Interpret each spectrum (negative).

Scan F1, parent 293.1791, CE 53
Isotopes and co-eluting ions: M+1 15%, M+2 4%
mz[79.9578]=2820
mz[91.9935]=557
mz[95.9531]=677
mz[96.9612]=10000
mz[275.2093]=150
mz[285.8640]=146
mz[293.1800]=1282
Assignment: Ion formula C14H29O4S-; adduct and structure open. A better scan would help confirm this. Retention 0.8 min.

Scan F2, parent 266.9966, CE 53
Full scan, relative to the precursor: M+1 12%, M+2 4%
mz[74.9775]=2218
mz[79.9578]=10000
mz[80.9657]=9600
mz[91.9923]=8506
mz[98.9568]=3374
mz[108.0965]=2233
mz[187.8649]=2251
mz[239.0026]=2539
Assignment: Likely inorganic or metal-containing ion. A better scan would help confirm this. Retention 0.8 min.

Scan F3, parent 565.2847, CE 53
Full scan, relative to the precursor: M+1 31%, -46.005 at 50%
mz[75.0509]=390
mz[79.9579]=2249
mz[91.9886]=772
mz[91.9943]=989
mz[96.9611]=10000 (HO4S-)
mz[173.0023]=458
mz[359.9692]=526
mz[565.2864]=672 (C30H45O8S- precursor)
Assignment: Ion formula probably C30H45O8S-. Retention 0.8 min.

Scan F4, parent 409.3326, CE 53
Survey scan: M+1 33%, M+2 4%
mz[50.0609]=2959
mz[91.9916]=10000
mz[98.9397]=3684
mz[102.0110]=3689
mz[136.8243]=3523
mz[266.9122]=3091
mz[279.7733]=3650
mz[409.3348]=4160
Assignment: Ion formula probably C25H45O4-. A better scan would help confirm this. Retention 0.8 min.

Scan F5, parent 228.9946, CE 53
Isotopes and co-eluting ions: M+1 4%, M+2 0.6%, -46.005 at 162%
mz[68.9959]=10000 (CF3-)
mz[112.9871]=2710
mz[182.9897]=854 (C3HF6O2- (CH2O2 lost))
Assignment: Ion formula probably C4H3F6O4-. Retention 0.8 min.

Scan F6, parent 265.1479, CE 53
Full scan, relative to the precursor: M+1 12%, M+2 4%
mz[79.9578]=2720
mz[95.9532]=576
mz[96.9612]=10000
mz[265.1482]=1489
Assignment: Likely inorganic or metal-containing ion. A better scan would help confirm this. Retention 0.8 min.

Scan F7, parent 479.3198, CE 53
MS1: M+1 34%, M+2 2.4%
mz[79.9578]=2012
mz[91.9921]=133
mz[96.9612]=10000 (HO4S-)
mz[98.9568]=204
mz[479.3210]=1180 (C28H47O4S- precursor)
Assignment: Likely formula C28H48O4S ([M-H]-, ion C28H47O4S-). Likely class: Steroids and steroid derivatives. Retention 0.9 min.

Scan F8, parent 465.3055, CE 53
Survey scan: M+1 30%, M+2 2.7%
mz[79.9578]=1768
mz[96.9612]=10000 (HO4S-)
mz[465.3049]=1407 (C27H45O4S- precursor)
Assignment: [M-H]- of C27H46O4S; probably cholesterol sulfate, CC(C)CCCC(C)C1CCC2C3CC=C4CC(OS(=O)(=O)O)CCC4(C)C3CCC12C or a near isomer. Likely class: Steroids and steroid derivatives. A better scan would help confirm this. Retention 0.9 min.
Structure candidates for C27H46O4S [M-H]-, most likely first: cholesterol sulfate, CC(C)CCCC(C)C1CCC2C3CC=C4CC(OS(=O)(=O)O)CCC4(C)C3CCC12C (38%); 5a-cholest-7-en-3b-ol sulfate, CC(C)CCCC(C)C1CCC2C3=CCC4CC(OS(=O)(=O)O)CCC4(C)C3CCC21C (11%); something else (51%)

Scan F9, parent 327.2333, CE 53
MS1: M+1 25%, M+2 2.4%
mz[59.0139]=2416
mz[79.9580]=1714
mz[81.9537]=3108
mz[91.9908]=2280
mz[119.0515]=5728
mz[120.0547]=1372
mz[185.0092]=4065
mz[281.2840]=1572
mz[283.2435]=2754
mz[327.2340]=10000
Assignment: Losses from the precursor: CO2 to 283.2435. Fragments with one fitting formula: 59.0139 C2H3O2-. No formula scored well. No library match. Retention 0.9 min.

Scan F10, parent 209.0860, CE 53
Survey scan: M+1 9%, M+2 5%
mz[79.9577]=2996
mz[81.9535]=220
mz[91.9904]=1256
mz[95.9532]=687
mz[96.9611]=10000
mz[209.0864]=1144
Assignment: Likely inorganic or metal-containing ion. Retention 0.9 min.

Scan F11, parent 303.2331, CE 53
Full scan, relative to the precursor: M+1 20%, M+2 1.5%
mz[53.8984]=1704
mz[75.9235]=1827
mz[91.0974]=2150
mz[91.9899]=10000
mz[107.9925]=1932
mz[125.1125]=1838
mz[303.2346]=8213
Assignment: Ion formula probably C20H31O2-. Retention 0.9 min.

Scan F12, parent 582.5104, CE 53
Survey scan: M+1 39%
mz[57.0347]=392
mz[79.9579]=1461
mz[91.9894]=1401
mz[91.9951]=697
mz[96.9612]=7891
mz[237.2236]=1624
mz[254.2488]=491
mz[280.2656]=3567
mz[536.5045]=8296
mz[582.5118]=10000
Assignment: Ion formula C35H68NO5-; adduct and structure open. Retention 0.9 min.

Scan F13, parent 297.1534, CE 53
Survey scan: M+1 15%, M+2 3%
mz[79.9577]=4158
mz[91.9897]=366
mz[91.9947]=168
mz[119.0516]=6582
mz[133.0674]=534
mz[170.0060]=210
mz[183.0131]=10000 (C8H7O3S-)
mz[184.0204]=461
mz[197.0281]=914 (C9H9O3S-)
mz[297.1533]=5146 (C16H25O3S- precursor)
Assignment: [M-H]- of C16H26O3S; a weak lead is 4-decan-3-ylbenzenesulfonic acid, CCCCCCCC(CC)c1ccc(S(=O)(=O)O)cc1 or something close to it. Likely class: Benzene and substituted derivatives. Retention 1.0 min.
Structure candidates for C16H26O3S [M-H]-, most likely first: 4-decan-3-ylbenzenesulfonic acid, CCCCCCCC(CC)c1ccc(S(=O)(=O)O)cc1 (26%); 4-decan-5-ylbenzenesulfonic acid, CCCCCC(CCCC)c1ccc(S(=O)(=O)O)cc1 (13%); C10-LAS, CCCCCCC(CCC)c1ccc(S(=O)(=O)O)cc1 (10%); 4-decan-2-ylbenzenesulfonic acid, CCCCCCCCC(C)c1ccc(S(=O)(=O)O)cc1 (9%); something else (42%)

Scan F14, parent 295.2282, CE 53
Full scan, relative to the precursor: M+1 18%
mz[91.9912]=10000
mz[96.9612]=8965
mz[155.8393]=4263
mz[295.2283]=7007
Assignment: Ion formula probably C18H31O3-. A better scan would help confirm this. Retention 1.0 min.

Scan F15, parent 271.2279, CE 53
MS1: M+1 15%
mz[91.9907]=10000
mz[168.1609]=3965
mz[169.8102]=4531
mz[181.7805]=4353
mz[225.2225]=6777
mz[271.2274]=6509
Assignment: Ion formula probably C16H31O3-. Retention 1.0 min.

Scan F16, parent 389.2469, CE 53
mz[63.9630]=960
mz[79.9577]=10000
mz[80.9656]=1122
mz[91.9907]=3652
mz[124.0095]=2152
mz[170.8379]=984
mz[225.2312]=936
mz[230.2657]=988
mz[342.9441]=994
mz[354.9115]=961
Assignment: Ranked ion formulas (unconfirmed): C19H37N2O4S- 0.15. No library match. Retention 1.0 min.

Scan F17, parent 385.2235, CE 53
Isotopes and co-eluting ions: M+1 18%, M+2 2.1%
mz[55.0188]=1277 (C3H3O-)
mz[59.0139]=1001 (C2H3O2-)
mz[71.0142]=1512 (C3H3O2-)
mz[75.0091]=4854 (C2H3O3-)
mz[79.9579]=1608
mz[83.0146]=1028 (C4H3O2-)
mz[85.0303]=2515 (C4H5O2-)
mz[91.9875]=1248
mz[91.9937]=1802
mz[385.2236]=10000 (C20H33O7- precursor)
Assignment: Ion formula probably C20H33O7-. Retention 1.0 min.

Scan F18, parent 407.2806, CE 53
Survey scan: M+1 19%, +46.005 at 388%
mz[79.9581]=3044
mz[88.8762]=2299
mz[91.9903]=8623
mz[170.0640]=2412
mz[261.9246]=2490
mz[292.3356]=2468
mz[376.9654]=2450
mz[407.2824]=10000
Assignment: Ion formula probably C24H39O5-. This ion alone may not settle the call. Retention 1.1 min.

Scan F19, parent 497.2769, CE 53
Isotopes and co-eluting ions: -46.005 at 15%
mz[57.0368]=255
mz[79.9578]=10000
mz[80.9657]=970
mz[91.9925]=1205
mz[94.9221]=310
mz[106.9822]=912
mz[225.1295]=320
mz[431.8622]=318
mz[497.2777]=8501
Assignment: Ion formula probably C26H41O9-. This ion alone may not settle the call. Some main peaks are unassigned, so the spectrum may be mixed. Retention 1.1 min.

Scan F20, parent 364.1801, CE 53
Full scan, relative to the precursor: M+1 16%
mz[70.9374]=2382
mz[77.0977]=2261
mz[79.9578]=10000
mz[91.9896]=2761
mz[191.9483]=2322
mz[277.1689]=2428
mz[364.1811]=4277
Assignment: Ranked ion formulas (unconfirmed): C16H30NO6S- 0.09. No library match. Retention 1.1 min.

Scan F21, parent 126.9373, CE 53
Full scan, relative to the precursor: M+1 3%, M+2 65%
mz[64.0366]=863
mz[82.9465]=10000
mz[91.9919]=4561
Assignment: Likely inorganic or metal-containing ion. A better scan would help confirm this. Retention 1.1 min.

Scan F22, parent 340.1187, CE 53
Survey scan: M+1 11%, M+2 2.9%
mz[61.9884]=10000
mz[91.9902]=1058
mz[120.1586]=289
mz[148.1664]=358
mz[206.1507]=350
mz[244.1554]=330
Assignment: Ranked ion formulas (unconfirmed): C19H18NO5- 0.85. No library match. Retention 1.1 min.

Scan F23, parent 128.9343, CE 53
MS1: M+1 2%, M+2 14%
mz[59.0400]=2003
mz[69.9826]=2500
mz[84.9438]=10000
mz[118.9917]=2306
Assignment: Likely inorganic or metal-containing ion. Retention 1.1 min.

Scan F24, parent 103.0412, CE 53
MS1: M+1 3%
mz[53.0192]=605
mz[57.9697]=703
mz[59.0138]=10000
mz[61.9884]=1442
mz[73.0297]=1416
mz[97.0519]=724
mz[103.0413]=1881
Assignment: Losses from the precursor: CH2O to 73.0297. Fragments with one fitting formula: 73.0297 C3H5O2-, 59.0138 C2H3O2-. No formula scored well. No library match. Retention 1.2 min.

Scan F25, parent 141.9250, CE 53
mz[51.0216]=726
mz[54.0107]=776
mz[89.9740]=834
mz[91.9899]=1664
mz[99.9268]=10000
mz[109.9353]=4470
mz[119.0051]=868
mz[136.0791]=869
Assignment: Likely inorganic or metal-containing ion. A better scan would help confirm this. Retention 1.2 min.

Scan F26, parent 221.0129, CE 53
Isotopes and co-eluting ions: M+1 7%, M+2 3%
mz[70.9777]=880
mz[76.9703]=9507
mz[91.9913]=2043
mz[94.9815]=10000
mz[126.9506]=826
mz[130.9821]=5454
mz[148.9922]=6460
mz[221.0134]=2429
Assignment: Likely inorganic or metal-containing ion. Retention 1.2 min.

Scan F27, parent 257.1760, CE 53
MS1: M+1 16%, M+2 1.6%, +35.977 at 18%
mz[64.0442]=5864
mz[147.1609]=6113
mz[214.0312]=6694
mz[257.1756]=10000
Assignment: Ion formula probably C14H25O4-. Retention 1.2 min.

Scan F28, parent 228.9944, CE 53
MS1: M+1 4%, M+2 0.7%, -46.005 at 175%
mz[68.9958]=10000 (CF3-)
mz[112.9870]=3110
mz[182.9895]=1008 (C3HF6O2- (CH2O2 lost))
Assignment: Ion formula C4H3F6O4-; adduct and structure open. Likely class: Organooxygen compounds. Retention 1.2 min.

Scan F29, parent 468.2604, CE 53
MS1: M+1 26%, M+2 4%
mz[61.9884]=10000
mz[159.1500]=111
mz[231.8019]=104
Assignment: Ion formula probably C24H38NO8-. Retention 1.2 min.

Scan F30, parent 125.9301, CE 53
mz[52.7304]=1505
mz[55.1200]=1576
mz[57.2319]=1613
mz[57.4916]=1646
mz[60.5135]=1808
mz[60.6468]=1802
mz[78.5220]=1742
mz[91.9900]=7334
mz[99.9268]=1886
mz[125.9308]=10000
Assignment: Likely inorganic or metal-containing ion. A better scan would help confirm this. Retention 1.3 min.

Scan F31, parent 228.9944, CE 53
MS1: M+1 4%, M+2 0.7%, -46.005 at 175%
mz[56.0846]=304
mz[67.0685]=248
mz[68.9958]=10000 (CF3-)
mz[69.9993]=3406
mz[76.8866]=270
mz[91.9896]=568
mz[111.0994]=273
mz[112.9873]=1360
mz[113.9902]=1558
mz[224.7680]=287
Assignment: Ion formula C4H3F6O4-; adduct and structure open. A better scan would help confirm this. Retention 1.3 min.

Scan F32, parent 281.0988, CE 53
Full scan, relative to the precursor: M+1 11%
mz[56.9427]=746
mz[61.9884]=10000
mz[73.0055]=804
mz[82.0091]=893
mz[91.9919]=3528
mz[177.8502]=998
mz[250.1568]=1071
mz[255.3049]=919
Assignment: Ion formula C9H17N2O8-; adduct and structure open. A better scan would help confirm this. Retention 1.3 min.

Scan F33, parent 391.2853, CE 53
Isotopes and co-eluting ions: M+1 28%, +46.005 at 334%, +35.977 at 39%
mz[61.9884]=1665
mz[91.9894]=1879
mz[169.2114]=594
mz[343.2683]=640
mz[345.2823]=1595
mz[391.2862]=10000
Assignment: Ion formula C24H39O4-; adduct and structure open. Retention 1.3 min.

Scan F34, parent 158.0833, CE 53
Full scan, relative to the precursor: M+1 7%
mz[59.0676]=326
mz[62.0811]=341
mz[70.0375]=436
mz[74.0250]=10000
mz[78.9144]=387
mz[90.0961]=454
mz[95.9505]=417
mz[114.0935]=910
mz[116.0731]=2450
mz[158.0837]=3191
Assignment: Losses from the precursor: C2H2O to 116.0731. Fragments with one fitting formula: 74.0250 C2H4NO2-. Possible markers: 74.0250 (glycinate). No formula scored well. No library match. Retention 1.4 min.

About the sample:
MS platform: Thermo Q Exactive Orbitrap
Preparation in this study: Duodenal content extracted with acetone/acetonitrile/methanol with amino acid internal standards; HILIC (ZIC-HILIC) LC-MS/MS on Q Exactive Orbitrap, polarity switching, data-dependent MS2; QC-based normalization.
Run type: pooled QC
This injection: sample source: Quality Control; material: Duodenum; chromatography: HILIC; Merck SeQuant ZIC-HILIC (150 x 2.1 mm, 5 µm); treatment group: Quality Control
Title: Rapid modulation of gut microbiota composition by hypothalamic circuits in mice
